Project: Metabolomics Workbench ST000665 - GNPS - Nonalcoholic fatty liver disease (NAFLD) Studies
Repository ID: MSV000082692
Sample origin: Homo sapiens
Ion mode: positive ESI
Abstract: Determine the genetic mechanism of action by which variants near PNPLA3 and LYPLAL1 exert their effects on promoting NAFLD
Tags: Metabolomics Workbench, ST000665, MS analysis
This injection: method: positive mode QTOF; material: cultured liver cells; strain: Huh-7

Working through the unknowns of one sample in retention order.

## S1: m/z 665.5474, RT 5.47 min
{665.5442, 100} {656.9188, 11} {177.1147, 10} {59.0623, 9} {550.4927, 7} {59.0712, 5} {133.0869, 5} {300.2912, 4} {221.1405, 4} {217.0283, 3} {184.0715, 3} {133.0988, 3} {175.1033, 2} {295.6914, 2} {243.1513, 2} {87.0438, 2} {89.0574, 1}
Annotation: Low-mass fragments fit 133.0869 C6H13O3+, 87.0438 C4H7O2+. Commonly read as 133.0869 (polyethylene glycol unit), though other structures fit.

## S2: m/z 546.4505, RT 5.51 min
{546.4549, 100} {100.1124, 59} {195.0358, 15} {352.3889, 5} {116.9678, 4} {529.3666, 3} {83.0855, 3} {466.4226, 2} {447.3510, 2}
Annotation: Low-mass fragments fit 100.1124 C6H14N+, 83.0855 C6H11+.

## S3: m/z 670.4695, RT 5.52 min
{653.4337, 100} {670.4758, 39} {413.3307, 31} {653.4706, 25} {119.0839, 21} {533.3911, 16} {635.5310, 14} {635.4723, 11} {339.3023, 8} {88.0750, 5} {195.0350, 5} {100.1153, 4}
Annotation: Ion formula probably C40H64NO7+.

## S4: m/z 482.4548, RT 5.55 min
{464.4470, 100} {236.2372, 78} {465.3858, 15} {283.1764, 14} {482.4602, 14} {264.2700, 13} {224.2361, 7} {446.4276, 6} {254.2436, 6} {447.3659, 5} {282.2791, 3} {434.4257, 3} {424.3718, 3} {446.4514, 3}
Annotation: Losses from the precursor: H2O to 464.4470. Tentative formulas, best first: C30H60NO3+ (47% of fragment height). Top candidate: [M+H]+ of C30H59NO3. Under C30H60NO3+: peaks explained: 464.4470 C30H58NO2+, 264.2700 C18H34N+, 236.2372 C16H30N+.

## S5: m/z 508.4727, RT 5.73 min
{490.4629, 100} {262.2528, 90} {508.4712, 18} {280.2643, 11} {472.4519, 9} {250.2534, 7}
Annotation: Tentatively the lipid Cer 32:2;O2 (C32H61NO3, [M+H]+).
Annotated peaks: 250.2534: C17H32N+; 262.2528: C18H32N+; 280.2643: C18H34NO+; 472.4519: C32H58NO+ (2 H2O lost); 490.4629: C32H60NO2+ (H2O lost); 508.4712: C32H62NO3+ (precursor)

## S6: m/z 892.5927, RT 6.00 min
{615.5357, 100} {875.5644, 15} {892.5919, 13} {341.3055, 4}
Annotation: Likely the lipid PI 37:3 (C46H83O13P, [M+NH4]+).
Annotated peaks: 341.3055: C21H41O3+; 615.5357: C40H71O4+; 875.5644: C46H84O13P+ (NH3 lost); 892.5919: C46H87NO13P+ (precursor)

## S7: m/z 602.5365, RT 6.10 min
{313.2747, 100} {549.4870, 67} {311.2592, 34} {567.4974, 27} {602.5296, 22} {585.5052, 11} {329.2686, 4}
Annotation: Ion formula probably C35H72NO6+.
Annotated peaks: 311.2592: C19H35O3+; 313.2747: C19H37O3+; 549.4870: C35H65O4+ (2 H2O + NH3 lost); 567.4974: C35H67O5+ (H2O + NH3 lost); 602.5296: C35H72NO6+ (precursor)

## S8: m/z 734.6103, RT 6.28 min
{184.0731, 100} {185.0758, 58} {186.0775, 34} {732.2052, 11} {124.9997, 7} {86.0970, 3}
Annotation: Likely formula C41H84NO7P ([M+H]+, ion C41H85NO7P+). Likely class: Glycerophospholipids.
Annotated peaks: 124.9997: C2H6O4P+; 184.0731: C5H15NO4P+; 186.0775: C8H12NO4+

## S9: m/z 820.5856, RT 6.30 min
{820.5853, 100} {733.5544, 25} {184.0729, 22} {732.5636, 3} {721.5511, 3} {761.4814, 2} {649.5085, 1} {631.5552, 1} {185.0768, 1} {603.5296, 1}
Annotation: Ion formula probably C47H83NO8P+. Likely class: Glycerophospholipids.
Annotated peaks: 184.0729: C5H15NO4P+; 733.5544: C44H78O6P+ (C3H5NO2 lost); 820.5853: C47H83NO8P+ (precursor)

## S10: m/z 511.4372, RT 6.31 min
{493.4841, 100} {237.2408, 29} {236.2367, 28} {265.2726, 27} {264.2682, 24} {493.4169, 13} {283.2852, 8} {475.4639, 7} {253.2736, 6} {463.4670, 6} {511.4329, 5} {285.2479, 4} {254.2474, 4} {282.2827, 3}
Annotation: Ion formula probably C31H59O5+. This ion alone may not settle the call. Some main peaks are unassigned, so the spectrum may be mixed.

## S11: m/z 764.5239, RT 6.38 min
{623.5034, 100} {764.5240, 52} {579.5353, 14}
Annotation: Ion formula C43H75NO8P+; adduct and structure open.

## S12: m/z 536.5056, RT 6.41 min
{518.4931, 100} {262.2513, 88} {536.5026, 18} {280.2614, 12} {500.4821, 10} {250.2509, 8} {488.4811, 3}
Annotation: Ion formula probably C34H66NO3+. This ion alone may not settle the call.
Annotated peaks: 500.4821: C34H62NO+ (2 H2O lost); 518.4931: C34H64NO2+ (H2O lost); 536.5026: C34H66NO3+ (precursor)

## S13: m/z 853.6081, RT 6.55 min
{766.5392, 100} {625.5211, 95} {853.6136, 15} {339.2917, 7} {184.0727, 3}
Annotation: Ion formula probably C47H86N2O9P+.
Annotated peaks: 766.5392: C43H77NO8P+ (C4H9NO lost); 853.6136: C47H86N2O9P+ (precursor)

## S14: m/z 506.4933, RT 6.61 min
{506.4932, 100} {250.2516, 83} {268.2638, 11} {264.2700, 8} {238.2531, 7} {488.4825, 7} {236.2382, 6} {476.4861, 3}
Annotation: Ion formula C33H64NO2+; adduct and structure open.

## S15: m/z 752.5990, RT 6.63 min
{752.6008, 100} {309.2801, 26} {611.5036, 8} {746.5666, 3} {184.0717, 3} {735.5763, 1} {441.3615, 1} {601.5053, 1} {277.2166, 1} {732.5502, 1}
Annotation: Tentative formulas, best first: C42H83NNaO8+ (66% of fragment height).
